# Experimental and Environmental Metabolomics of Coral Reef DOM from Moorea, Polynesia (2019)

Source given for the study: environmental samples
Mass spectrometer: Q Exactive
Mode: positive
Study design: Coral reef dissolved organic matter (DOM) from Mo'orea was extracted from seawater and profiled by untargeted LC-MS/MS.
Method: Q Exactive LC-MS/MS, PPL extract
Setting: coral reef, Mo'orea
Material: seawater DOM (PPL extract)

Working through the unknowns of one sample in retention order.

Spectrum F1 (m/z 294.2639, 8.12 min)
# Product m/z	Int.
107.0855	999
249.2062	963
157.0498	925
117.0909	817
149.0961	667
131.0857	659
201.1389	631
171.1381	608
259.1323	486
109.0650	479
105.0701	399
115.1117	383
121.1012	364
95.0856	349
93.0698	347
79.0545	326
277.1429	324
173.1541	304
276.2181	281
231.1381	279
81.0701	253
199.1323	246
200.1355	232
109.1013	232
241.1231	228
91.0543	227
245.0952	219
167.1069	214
C15H36NO4+; most likely C15H32O4 as [M+NH4]+. No structure assigned.

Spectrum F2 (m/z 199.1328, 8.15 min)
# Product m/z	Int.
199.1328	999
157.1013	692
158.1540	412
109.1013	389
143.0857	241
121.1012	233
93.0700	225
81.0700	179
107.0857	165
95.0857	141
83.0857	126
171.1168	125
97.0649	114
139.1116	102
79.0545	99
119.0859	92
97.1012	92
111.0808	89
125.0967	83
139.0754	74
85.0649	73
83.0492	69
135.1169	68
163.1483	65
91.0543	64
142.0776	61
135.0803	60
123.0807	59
C11H19O3+; most likely C11H18O3 as [M+H]+. No structure assigned.
Peak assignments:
199.1328 = C11H19O3+ precursor
139.1116 = C9H15O+ (loss of C2H4O2)
139.0754 = C8H11O2+ (loss of C3H8O)
135.1169 = C10H15+ (loss of CH2O2 + H2O)
135.0803 = C9H11O+ (loss of C2H8O2)
125.0967 = C8H13O+ (loss of C3H6O2)
123.0807 = C8H11O+ (loss of C3H8O2)
121.1012 = C9H13+ (loss of C2H6O3)
119.0859 = C9H11+ (loss of C2H8O3)
111.0808 = C7H11O+ (loss of C4H8O2)
109.1013 = C8H13+ (loss of C3H6O3)
107.0857 = C8H11+ (loss of C3H8O3)
97.1012 = C7H13+
97.0649 = C6H9O+
95.0857 = C7H11+
93.0700 = C7H9+
91.0543 = C7H7+
85.0649 = C5H9O+
83.0857 = C6H11+
83.0492 = C5H7O+
81.0700 = C6H9+
79.0545 = C6H7+

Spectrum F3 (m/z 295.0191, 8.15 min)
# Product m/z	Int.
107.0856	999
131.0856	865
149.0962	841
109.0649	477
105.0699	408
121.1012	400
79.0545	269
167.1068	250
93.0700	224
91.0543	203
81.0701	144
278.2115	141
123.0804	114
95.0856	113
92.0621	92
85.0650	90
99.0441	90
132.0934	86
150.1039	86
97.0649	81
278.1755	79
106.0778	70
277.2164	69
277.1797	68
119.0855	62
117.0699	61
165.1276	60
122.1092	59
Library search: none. No confident formula. Fragments with one fitting formula: 93.0700 C7H9+, 91.0543 C7H7+, 85.0650 C5H9O+, 81.0701 C6H9+, 79.0545 C6H7+.

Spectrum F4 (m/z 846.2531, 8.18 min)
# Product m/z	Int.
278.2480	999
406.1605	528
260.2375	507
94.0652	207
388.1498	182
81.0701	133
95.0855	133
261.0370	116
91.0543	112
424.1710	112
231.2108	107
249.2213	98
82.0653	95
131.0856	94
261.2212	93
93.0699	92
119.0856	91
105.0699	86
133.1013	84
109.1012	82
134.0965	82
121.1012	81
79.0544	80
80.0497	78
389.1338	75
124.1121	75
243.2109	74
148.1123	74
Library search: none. No confident formula. Fragments with one fitting formula: 148.1123 C10H14N+, 134.0965 C9H12N+, 133.1013 C10H13+, 131.0856 C10H11+, 124.1121 C8H14N+, 121.1012 C9H13+, 119.0856 C9H11+, 109.1012 C8H13+, 105.0699 C8H9+, 95.0855 C7H11+, 94.0652 C6H8N+, 93.0699 C7H9+, 91.0543 C7H7+, 82.0653 C5H8N+, 81.0701 C6H9+, 80.0497 C5H6N+, 79.0544 C6H7+.

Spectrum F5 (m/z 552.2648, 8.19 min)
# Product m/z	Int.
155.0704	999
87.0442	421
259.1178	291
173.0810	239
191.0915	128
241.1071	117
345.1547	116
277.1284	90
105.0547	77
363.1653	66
[M+NH4]+ of C24H38O13, probably CC(O)CC(=O)OC(C)CC(=O)OC(C)CC(=O)OC(C)CC(=O)OC(C)CC(=O)OC(C)CC(=O)O. Likely class: Carboxylic acids and derivatives.
Peak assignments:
363.1653 = C16H27O9+
345.1547 = C16H25O8+
277.1284 = C12H21O7+
259.1178 = C12H19O6+
241.1071 = C12H17O5+
191.0915 = C8H15O5+
173.0810 = C8H13O4+
155.0704 = C8H11O3+
105.0547 = C4H9O3+
87.0442 = C4H7O2+
Candidates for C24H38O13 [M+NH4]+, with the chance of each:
CC(O)CC(=O)OC(C)CC(=O)OC(C)CC(=O)OC(C)CC(=O)OC(C)CC(=O)OC(C)CC(=O)O, p=0.76
something else, p=0.24

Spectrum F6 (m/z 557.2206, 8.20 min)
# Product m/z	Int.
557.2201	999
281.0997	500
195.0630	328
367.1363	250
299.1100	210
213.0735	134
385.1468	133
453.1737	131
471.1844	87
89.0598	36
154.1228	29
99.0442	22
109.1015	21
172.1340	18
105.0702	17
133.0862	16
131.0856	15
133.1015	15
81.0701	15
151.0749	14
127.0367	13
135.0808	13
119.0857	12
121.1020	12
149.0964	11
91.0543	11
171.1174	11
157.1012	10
[M+Na]+ of C24H38O13, probably CC(O)CC(=O)OC(C)CC(=O)OC(C)CC(=O)OC(C)CC(=O)OC(C)CC(=O)OC(C)CC(=O)O. Likely class: Carboxylic acids and derivatives.
Peak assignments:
557.2201 = C24H38NaO13+ precursor
471.1844 = C20H32NaO11+ (loss of C4H6O2)
453.1737 = C20H30NaO10+
385.1468 = C16H26NaO9+
367.1363 = C16H24NaO8+
299.1100 = C12H20NaO7+
281.0997 = C12H18NaO6+
213.0735 = C8H14NaO5+
195.0630 = C8H12NaO4+
109.1015 = C8H13+
99.0442 = C5H7O2+
89.0598 = C4H9O2+
Candidates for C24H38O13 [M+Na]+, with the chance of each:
CC(O)CC(=O)OC(C)CC(=O)OC(C)CC(=O)OC(C)CC(=O)OC(C)CC(=O)OC(C)CC(=O)O, p=0.78
something else, p=0.22

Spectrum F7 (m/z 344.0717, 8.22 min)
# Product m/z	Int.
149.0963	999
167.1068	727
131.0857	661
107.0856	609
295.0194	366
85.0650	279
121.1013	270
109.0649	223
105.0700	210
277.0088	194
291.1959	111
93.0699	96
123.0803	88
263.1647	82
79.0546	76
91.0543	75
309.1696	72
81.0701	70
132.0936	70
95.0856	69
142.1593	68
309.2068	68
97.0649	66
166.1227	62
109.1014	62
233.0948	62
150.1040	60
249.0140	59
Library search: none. Candidate ion formulas, none certain: C15H19ClNO4S+ (90% of fragment height). Fragments with one fitting formula: 142.1593 C9H20N+, 131.0857 C10H11+, 123.0803 C8H11O+, 121.1013 C9H13+, 109.1014 C8H13+, 109.0649 C7H9O+, 107.0856 C8H11+, 105.0700 C8H9+, 97.0649 C6H9O+, 95.0856 C7H11+, 93.0699 C7H9+, 91.0543 C7H7+, 85.0650 C5H9O+, 81.0701 C6H9+, 79.0546 C6H7+.

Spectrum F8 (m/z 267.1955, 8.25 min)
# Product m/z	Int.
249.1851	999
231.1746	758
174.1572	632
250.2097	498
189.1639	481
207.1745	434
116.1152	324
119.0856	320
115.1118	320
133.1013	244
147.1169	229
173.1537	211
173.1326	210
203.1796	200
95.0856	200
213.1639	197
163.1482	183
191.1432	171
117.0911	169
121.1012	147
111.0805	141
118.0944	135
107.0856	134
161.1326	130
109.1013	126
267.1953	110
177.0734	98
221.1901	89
C16H27O3+; most likely C16H26O3 as [M+H]+. No structure assigned.
Peak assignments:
267.1953 = C16H27O3+ precursor
249.1851 = C16H25O2+ (loss of H2O)
231.1746 = C16H23O+ (loss of 2 H2O)
221.1901 = C15H25O+ (loss of CH2O2)
213.1639 = C16H21+ (loss of 3 H2O)
207.1745 = C14H23O+ (loss of C2H4O2)
203.1796 = C15H23+ (loss of CH2O2 + H2O)
191.1432 = C13H19O+ (loss of C3H8O2)
189.1639 = C14H21+ (loss of C2H6O3)
173.1537 = C10H21O2+ (loss of C6H6O)
173.1326 = C13H17+ (loss of C3H10O3)
163.1482 = C12H19+
161.1326 = C12H17+
147.1169 = C11H15+
133.1013 = C10H13+
121.1012 = C9H13+
119.0856 = C9H11+
117.0911 = C6H13O2+
115.1118 = C7H15O+
111.0805 = C7H11O+
109.1013 = C8H13+
107.0856 = C8H11+
95.0856 = C7H11+

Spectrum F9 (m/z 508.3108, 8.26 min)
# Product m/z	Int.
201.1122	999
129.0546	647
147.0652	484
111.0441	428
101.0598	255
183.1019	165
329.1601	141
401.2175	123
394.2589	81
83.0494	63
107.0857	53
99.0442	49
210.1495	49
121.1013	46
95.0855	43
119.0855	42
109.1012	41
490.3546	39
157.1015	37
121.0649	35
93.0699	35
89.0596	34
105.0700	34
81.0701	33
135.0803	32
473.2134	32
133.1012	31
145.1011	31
[M+NH4]+ of C24H42O10, probably O=C(CCCCC(=O)OCCCCOC(=O)CCCCC(=O)OCCCCO)OCCCCO. Likely class: Carboxylic acids and derivatives.
Peak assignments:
394.2589 = C22H36NO5+
210.1495 = C12H20NO2+
201.1122 = C10H17O4+ (*C(=O)CCCCC(=O)OCCCCO)
183.1019 = C10H15O3+
147.0652 = C6H11O4+
129.0546 = C6H9O3+
121.1013 = C9H13+
119.0855 = C9H11+
111.0441 = C6H7O2+
109.1012 = C8H13+
107.0857 = C8H11+
101.0598 = C5H9O2+
99.0442 = C5H7O2+
95.0855 = C7H11+
83.0494 = C5H7O+
Candidates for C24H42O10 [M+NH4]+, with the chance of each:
O=C(CCCCC(=O)OCCCCOC(=O)CCCCC(=O)OCCCCO)OCCCCO, p=0.76
something else, p=0.24

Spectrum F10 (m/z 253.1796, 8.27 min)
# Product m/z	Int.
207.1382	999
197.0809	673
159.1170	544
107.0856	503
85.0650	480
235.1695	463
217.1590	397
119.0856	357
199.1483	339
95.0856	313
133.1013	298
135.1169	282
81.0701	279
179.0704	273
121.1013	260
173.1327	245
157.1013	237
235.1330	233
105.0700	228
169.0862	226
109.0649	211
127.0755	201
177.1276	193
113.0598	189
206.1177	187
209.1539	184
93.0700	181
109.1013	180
C15H25O3+; most likely C15H24O3 as [M+H]+. No structure assigned.
Peak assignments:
235.1695 = C15H23O2+ (loss of H2O)
217.1590 = C15H21O+ (loss of 2 H2O)
209.1539 = C13H21O2+ (loss of C2H4O)
207.1382 = C13H19O2+ (loss of C2H6O)
199.1483 = C15H19+ (loss of 3 H2O)
177.1276 = C12H17O+ (loss of C3H8O2)
173.1327 = C13H17+ (loss of C2H8O3)
169.0862 = C9H13O3+ (loss of C6H12)
159.1170 = C12H15+ (loss of C3H10O3)
157.1013 = C12H13+ (loss of C3H12O3)
135.1169 = C10H15+
133.1013 = C10H13+
127.0755 = C7H11O2+
121.1013 = C9H13+
119.0856 = C9H11+
113.0598 = C6H9O2+
109.1013 = C8H13+
109.0649 = C7H9O+
107.0856 = C8H11+
105.0700 = C8H9+
95.0856 = C7H11+
93.0700 = C7H9+
85.0650 = C5H9O+
81.0701 = C6H9+

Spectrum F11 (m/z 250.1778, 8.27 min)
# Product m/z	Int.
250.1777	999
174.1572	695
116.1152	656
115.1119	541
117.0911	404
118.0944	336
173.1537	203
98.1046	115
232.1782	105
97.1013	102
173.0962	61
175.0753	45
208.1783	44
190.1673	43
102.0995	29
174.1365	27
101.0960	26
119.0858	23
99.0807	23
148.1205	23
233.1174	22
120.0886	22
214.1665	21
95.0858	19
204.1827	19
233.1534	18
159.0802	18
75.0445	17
Composition C13H25NNaO2+; not identified further. This ion alone may not settle the call.

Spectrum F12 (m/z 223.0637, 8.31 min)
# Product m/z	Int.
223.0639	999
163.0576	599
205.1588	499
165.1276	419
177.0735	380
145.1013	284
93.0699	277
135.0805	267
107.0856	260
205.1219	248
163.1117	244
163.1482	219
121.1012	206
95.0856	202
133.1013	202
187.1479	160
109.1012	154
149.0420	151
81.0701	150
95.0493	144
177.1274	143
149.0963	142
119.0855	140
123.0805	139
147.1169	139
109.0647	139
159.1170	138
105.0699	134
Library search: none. No confident formula. Fragments with one fitting formula: 135.0805 C9H11O+, 119.0855 C9H11+, 109.0647 C7H9O+, 107.0856 C8H11+, 105.0699 C8H9+, 95.0856 C7H11+, 95.0493 C6H7O+, 93.0699 C7H9+, 81.0701 C6H9+.

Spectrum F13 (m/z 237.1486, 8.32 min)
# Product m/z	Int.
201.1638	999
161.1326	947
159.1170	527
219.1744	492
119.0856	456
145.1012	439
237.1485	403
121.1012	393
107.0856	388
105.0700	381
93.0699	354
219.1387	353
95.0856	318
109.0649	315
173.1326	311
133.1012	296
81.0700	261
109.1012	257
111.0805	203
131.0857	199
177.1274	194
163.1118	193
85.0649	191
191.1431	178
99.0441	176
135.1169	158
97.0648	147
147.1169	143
Composition C14H21O3+; not identified further.
Peak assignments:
237.1485 = C14H21O3+ precursor
219.1387 = C14H19O2+ (loss of H2O)
191.1431 = C13H19O+ (loss of CH2O2)
177.1274 = C12H17O+ (loss of C2H4O2)
173.1326 = C13H17+ (loss of CH2O2 + H2O)
163.1118 = C11H15O+ (loss of C3H6O2)
161.1326 = C12H17+ (loss of C2H4O3)
159.1170 = C12H15+ (loss of C2H6O3)
147.1169 = C11H15+ (loss of C3H6O3)
145.1012 = C11H13+ (loss of C3H8O3)
135.1169 = C10H15+
133.1012 = C10H13+
131.0857 = C10H11+
121.1012 = C9H13+
119.0856 = C9H11+
111.0805 = C7H11O+
109.1012 = C8H13+
109.0649 = C7H9O+
107.0856 = C8H11+
105.0700 = C8H9+
99.0441 = C5H7O2+
97.0648 = C6H9O+
95.0856 = C7H11+
93.0699 = C7H9+
85.0649 = C5H9O+
81.0700 = C6H9+

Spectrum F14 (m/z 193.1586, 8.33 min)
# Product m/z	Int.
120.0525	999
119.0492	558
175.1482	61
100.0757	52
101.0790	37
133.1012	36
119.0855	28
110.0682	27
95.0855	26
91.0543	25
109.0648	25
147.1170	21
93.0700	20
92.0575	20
Composition C13H21O+; not identified further. Possibly formed in the source. Much of the strong signal is not assigned to this ion.

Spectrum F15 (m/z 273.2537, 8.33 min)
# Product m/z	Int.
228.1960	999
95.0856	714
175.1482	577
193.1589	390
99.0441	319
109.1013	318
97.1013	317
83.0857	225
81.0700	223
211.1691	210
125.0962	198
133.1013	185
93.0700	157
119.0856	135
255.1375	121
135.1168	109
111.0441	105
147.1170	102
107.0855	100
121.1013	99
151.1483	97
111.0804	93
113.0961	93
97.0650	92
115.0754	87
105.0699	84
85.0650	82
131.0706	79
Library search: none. Candidate ion formulas, none certain: C15H33N2O2+ (78% of fragment height). Neutral losses: C2H7N to 228.1960. Fragments with one fitting formula: 151.1483 C11H19+, 115.0754 C6H11O2+, 113.0961 C7H13O+, 109.1013 C8H13+, 97.1013 C7H13+, 95.0856 C7H11+, 85.0650 C5H9O+, 83.0857 C6H11+, 81.0700 C6H9+.

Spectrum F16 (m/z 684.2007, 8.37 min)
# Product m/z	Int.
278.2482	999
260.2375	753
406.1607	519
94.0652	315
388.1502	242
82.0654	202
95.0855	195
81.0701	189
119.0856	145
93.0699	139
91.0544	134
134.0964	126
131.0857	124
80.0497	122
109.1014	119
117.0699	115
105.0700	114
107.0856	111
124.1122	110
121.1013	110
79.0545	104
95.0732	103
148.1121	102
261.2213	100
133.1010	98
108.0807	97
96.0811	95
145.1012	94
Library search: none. No confident formula. Fragments with one fitting formula: 148.1121 C10H14N+, 145.1012 C11H13+, 134.0964 C9H12N+, 133.1010 C10H13+, 131.0857 C10H11+, 124.1122 C8H14N+, 121.1013 C9H13+, 119.0856 C9H11+, 117.0699 C9H9+, 109.1014 C8H13+, 108.0807 C7H10N+, 107.0856 C8H11+, 105.0700 C8H9+, 96.0811 C6H10N+, 95.0855 C7H11+, 94.0652 C6H8N+, 93.0699 C7H9+, 91.0544 C7H7+, 82.0654 C5H8N+, 81.0701 C6H9+, 80.0497 C5H6N+, 79.0545 C6H7+.

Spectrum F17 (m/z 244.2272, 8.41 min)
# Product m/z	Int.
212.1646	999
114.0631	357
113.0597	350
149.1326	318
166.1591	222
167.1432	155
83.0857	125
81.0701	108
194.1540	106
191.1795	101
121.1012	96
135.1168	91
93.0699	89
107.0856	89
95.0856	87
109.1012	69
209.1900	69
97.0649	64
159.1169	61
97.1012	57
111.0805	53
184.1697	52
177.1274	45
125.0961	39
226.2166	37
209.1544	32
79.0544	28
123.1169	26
Composition C14H30NO2+; not identified further. Much of the strong signal is not assigned to this ion.

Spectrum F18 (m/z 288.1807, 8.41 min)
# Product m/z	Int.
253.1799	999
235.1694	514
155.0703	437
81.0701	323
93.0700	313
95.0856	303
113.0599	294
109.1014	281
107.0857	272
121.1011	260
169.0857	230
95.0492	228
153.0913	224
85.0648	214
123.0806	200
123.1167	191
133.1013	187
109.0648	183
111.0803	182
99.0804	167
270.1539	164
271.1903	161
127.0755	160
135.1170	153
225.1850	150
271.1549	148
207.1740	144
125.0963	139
Ion formula probably C14H26NO5+.
Peak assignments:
271.1549 = C14H23O5+ (loss of NH3)
169.0857 = C9H13O3+
155.0703 = C8H11O3+
153.0913 = C9H13O2+
135.1170 = C10H15+
133.1013 = C10H13+
127.0755 = C7H11O2+
125.0963 = C8H13O+
123.1167 = C9H15+
123.0806 = C8H11O+
121.1011 = C9H13+
113.0599 = C6H9O2+
111.0803 = C7H11O+
109.1014 = C8H13+
109.0648 = C7H9O+
107.0857 = C8H11+
99.0804 = C6H11O+
95.0856 = C7H11+
95.0492 = C6H7O+
93.0700 = C7H9+
85.0648 = C5H9O+
81.0701 = C6H9+

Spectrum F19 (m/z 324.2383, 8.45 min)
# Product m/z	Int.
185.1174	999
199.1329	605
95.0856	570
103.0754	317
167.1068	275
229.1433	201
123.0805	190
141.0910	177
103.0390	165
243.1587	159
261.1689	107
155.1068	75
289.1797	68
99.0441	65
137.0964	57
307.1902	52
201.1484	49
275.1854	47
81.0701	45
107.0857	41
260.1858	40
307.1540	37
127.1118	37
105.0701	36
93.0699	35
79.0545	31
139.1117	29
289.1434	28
C15H34NO6+; most likely C15H30O6 as [M+NH4]+. No structure assigned.
Peak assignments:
275.1854 = C14H27O5+ (loss of CH7NO)
261.1689 = C13H25O5+ (loss of C2H9NO)
260.1858 = C13H26NO4+ (loss of C2H8O2)
243.1587 = C13H23O4+ (loss of C2H11NO2)
229.1433 = C12H21O4+ (loss of C3H13NO2)
167.1068 = C10H15O2+
155.1068 = C9H15O2+
141.0910 = C8H13O2+
137.0964 = C9H13O+
123.0805 = C8H11O+
107.0857 = C8H11+
103.0754 = C5H11O2+
103.0390 = C4H7O3+
99.0441 = C5H7O2+
95.0856 = C7H11+
81.0701 = C6H9+
